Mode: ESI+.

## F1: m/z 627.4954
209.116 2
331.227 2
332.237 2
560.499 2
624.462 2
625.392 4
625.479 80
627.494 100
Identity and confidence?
Candidate ion formulas, none certain: C35H67N2O7+ (score 0.16, explains 78%); C40H67O5+ (score 0.12, explains 73%). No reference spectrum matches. Eluted at 10.6 min.

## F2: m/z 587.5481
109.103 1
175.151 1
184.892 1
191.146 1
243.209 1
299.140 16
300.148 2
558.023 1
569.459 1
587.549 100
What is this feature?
Fragments with one fitting formula: 109.103 C8H13+. Formula: undetermined. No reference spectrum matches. Eluted at 9.5 min.

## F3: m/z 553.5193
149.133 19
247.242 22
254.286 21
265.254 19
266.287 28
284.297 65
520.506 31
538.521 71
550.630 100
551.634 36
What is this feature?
Tentative composition C35H69O4+. This scan alone may not settle the call. Much of the strong signal is not assigned to this ion. Eluted at 10.1 min.

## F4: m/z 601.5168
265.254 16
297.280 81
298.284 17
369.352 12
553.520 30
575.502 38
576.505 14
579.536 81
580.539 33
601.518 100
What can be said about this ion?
Tentative composition C39H69O4+. This scan alone may not settle the call. Eluted at 10.3 min.

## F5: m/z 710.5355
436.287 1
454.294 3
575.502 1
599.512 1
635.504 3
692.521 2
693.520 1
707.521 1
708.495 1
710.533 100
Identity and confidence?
Precursor loses C2H5NO2 to 635.504. C44H72NO6+; most likely C44H71NO6 as [M+H]+. No structure assigned. This scan alone may not settle the call. Eluted at 10.1 min.
Ranked candidates for C44H71NO6 [M+H]+: CCC=CCC=CCC=CCCCCCCCC(=O)OC1CCC2(C)C(CCC3C2CC(O)C2(C)C(C(C)CCC(=O)NCC(=O)O)CCC32)C1, p=38% | other, p=62%

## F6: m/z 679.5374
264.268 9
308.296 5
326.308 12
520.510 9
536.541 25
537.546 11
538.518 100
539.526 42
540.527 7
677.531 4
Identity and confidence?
Precursor loses C2H8NO4P to 538.518. A weak lead: PE-Cer 34:0;O3, C36H75N2O7P, [M+H]+. Eluted at 9.7 min.

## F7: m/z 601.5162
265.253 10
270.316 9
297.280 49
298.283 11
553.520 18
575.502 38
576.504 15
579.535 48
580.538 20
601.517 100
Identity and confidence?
Tentative composition C39H69O4+. This scan alone may not settle the call. Eluted at 10.3 min.

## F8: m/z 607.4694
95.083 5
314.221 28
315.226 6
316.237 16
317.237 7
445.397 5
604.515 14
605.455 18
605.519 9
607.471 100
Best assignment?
Tentative composition C38H64NaO4+. This scan alone may not settle the call. Eluted at 10.7 min.

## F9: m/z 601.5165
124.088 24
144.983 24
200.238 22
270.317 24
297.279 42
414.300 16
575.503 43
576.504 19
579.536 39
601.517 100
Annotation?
Tentative composition C37H70NaO4+. This scan alone may not settle the call. Eluted at 10.2 min.

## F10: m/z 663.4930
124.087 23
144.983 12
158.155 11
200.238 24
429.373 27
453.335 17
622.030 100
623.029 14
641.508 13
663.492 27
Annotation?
Composition C36H68N2NaO7+; not identified further. This scan alone may not settle the call. Much of the strong signal is not assigned to this ion. Eluted at 9.9 min.

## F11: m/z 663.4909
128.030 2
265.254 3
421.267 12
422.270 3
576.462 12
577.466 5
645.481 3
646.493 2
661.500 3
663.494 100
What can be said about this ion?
Precursor loses H2O to 645.481. [M+Na]+ of C36H68N2O7; a weak lead is Topostin D (D640), CCCCCCCCCCCCCC(CC(=O)NCC(=O)NC(CO)C(=O)O)OC(=O)CCCCCCCCCCCC(C)C or something close to it. Likely class: Carboxylic acids and derivatives. Eluted at 9.8 min.
Ranked candidates for C36H68N2O7 [M+Na]+: CC(C)CCCCCCCCCCCC(=O)OC(CCCCCCCCCCC(C)C)CC(=O)NCC(=O)NC(CO)C(=O)O, p=30% | Topostin D (D640), CCCCCCCCCCCCCC(CC(=O)NCC(=O)NC(CO)C(=O)O)OC(=O)CCCCCCCCCCCC(C)C, p=11% | NAGlySer 15:0/16:0, CCCCCCCCCCCCCCC(=O)OC(CCCCCCCC)CCCCCCC(=O)NCC(=O)NC(CO)C(=O)O, p=4% | CC(C)CCCCCCCCCCCC(CC(=O)NCC(=O)NC(CO)C(=O)O)OC(=O)CCCCCCCCCCC(C)C (in silico), p=3% | other, p=52%

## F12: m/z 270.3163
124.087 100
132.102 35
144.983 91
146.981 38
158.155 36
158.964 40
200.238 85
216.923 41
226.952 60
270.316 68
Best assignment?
Composition C18H40N+; not identified further. This scan alone may not settle the call. Much of the strong signal is not assigned to this ion. Eluted at 10.1 min.

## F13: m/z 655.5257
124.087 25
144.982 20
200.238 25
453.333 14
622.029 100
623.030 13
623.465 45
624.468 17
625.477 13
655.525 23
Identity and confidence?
Composition C37H71N2O7+; not identified further. This scan alone may not settle the call. Much of the strong signal is not assigned to this ion. Eluted at 10.0 min.

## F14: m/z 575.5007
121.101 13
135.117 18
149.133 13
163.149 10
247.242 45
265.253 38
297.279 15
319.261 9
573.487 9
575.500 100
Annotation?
[M+Na]+ of C35H68O4; a weak lead is methyl 13-hexadecanoyloxyoctadecanoate, CCCCCCCCCCCCCCCC(=O)OC(CCCCC)CCCCCCCCCCCC(=O)OC or something close to it. Another ion of the same compound would help confirm this. Eluted at 10.3 min.

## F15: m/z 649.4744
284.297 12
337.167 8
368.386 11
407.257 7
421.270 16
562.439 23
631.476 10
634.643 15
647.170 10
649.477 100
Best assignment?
Composition C35H66N2NaO7+; not identified further. This scan alone may not settle the call. Eluted at 9.6 min.

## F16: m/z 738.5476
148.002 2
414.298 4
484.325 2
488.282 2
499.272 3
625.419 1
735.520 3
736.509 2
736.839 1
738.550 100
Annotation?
Probably HexCer 34:1;O3, C40H77NO9, as [M+Na]+. Another ion of the same compound would help confirm this. Eluted at 9.5 min.

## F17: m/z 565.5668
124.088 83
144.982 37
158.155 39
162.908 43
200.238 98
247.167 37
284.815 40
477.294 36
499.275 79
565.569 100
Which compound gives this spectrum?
Composition C36H73N2O2+; not identified further. This scan alone may not settle the call. Much of the strong signal is not assigned to this ion. Eluted at 9.5 min.

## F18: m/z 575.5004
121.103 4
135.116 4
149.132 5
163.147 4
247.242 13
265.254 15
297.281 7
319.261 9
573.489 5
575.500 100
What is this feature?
Fragments with one fitting formula: 121.103 C9H13+. Candidate ion formulas, none certain: C32H67N2O6+ (score 0.12, explains 95%). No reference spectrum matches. Eluted at 10.2 min.

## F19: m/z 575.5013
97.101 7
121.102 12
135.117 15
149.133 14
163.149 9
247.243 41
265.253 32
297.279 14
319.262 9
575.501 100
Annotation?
[M+Na]+ of C35H68O4; a weak lead is methyl 13-hexadecanoyloxyoctadecanoate, CCCCCCCCCCCCCCCC(=O)OC(CCCCC)CCCCCCCCCCCC(=O)OC or something close to it. Another ion of the same compound would help confirm this. Eluted at 10.3 min.

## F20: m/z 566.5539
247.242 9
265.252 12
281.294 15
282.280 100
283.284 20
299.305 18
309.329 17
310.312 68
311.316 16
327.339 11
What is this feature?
Candidate ion formulas, none certain: C36H72NO3+ (score 0.53, explains 59%). Top candidate: [M+H]+ of C36H71NO3. Assuming C36H72NO3+: assigned ions: 310.312 C20H40NO+, 282.280 C18H36NO+, 265.252 C18H33O+, 247.242 C18H31+. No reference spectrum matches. Eluted at 9.7 min.

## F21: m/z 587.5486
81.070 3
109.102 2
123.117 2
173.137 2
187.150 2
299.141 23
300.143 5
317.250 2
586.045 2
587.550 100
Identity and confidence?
Fragments with one fitting formula: 109.102 C8H13+. Formula: undetermined. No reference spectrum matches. Eluted at 9.5 min.

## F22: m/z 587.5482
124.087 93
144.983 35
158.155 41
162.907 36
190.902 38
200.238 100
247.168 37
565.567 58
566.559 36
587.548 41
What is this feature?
Composition C36H72N2NaO2+; not identified further. Another ion of the same compound would help confirm this. Much of the strong signal is not assigned to this ion. Eluted at 9.6 min.

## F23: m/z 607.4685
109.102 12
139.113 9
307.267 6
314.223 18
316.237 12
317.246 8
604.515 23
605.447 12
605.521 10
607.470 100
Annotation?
Tentative composition C38H64NaO4+. This scan alone may not settle the call. Eluted at 10.6 min.
Ranked candidates for C38H64O4 [M+Na]+: CCCCCC=CCC=CCC=CCC=CCCCC(=O)OC(CC=CCCCCCCCC(=O)O)CCCCCC, p=10% | CCC=CCC=CCC=CCC=CCC=CCCCC(=O)OC(CCCCCCCCC)CCCCCCCC(=O)O, p=4% | CCC=CCC=CCC=CCC=CCC=CCCCC(=O)OC(CCCCCCCC)CCCCCCCCC(=O)O, p=3% | other, p=83%

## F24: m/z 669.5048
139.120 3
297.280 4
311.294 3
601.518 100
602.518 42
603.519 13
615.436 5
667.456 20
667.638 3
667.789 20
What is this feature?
Likely inorganic or metal-containing ion. Eluted at 10.5 min.

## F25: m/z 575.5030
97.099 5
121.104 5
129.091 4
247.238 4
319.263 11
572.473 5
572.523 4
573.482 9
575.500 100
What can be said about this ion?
Tentative composition C35H68NaO4+. Another ion of the same compound would help confirm this. Eluted at 10.1 min.

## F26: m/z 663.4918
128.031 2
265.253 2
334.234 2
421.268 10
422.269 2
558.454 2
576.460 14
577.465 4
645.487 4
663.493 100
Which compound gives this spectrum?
Precursor loses H2O to 645.487. Fragment formulas: 645.487 C36H66N2NaO6+, 421.268 C21H38N2NaO5+, 334.234 C18H33NNaO3+. [M+Na]+ of C36H68N2O7; a weak lead is Topostin D (D640), CCCCCCCCCCCCCC(CC(=O)NCC(=O)NC(CO)C(=O)O)OC(=O)CCCCCCCCCCCC(C)C or something close to it. Likely class: Carboxylic acids and derivatives. Eluted at 9.8 min.
Ranked candidates for C36H68N2O7 [M+Na]+: CC(C)CCCCCCCCCCCC(=O)OC(CCCCCCCCCCC(C)C)CC(=O)NCC(=O)NC(CO)C(=O)O, p=30% | Topostin D (D640), CCCCCCCCCCCCCC(CC(=O)NCC(=O)NC(CO)C(=O)O)OC(=O)CCCCCCCCCCCC(C)C, p=11% | NAGlySer 15:0/16:0, CCCCCCCCCCCCCCC(=O)OC(CCCCCCCC)CCCCCCC(=O)NCC(=O)NC(CO)C(=O)O, p=4% | CC(C)CCCCCCCCCCCC(CC(=O)NCC(=O)NC(CO)C(=O)O)OC(=O)CCCCCCCCCCC(C)C (in silico), p=3% | other, p=52%

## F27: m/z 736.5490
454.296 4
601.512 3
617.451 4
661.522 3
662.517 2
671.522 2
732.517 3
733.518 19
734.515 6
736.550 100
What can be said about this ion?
Precursor loses C2H5NO2 to 661.522. C44H75NNaO6+; most likely C44H75NO6 as [M+Na]+. No structure assigned. Eluted at 10.2 min.

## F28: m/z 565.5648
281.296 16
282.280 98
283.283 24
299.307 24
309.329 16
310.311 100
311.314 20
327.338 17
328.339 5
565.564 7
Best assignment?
Likely N-[2-(hexadecanoylamino)ethyl]octadecanamide, CCCCCCCCCCCCCCCCCC(=O)NCCNC(=O)CCCCCCCCCCCCCCC or a close isomer (C36H72N2O2, [M+H]+). Eluted at 9.5 min.
Ranked candidates for C36H72N2O2 [M+H]+: N-[2-(hexadecanoylamino)ethyl]octadecanamide, CCCCCCCCCCCCCCCCCC(=O)NCCNC(=O)CCCCCCCCCCCCCCC, p=73% | other, p=27%

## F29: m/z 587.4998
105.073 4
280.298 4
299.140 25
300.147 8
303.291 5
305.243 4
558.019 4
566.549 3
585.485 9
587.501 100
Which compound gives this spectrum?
Tentative composition C36H68NaO4+. This scan alone may not settle the call. Eluted at 10.6 min.

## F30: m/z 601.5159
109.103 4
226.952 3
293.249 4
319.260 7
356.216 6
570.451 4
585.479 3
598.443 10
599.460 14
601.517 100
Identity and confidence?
Tentative composition C37H70NaO4+. This scan alone may not settle the call. Eluted at 10.1 min.

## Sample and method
Species: Homo sapiens
MS platform: maXis
Preparation in this study: Feces extracted in 50% MeOH with sulfamethazine, diluted 10x, C18 reversed-phase UHPLC on a Bruker maXis Impact QTOF.
Study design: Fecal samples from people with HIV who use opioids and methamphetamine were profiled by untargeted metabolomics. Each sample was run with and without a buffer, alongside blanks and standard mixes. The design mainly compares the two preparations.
Material: feces
Clinical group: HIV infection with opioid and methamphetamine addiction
Treatment: no buffer
Extract: 50% methanol
Method: C18 RP-UHPLC, Bruker maXis Impact
Study: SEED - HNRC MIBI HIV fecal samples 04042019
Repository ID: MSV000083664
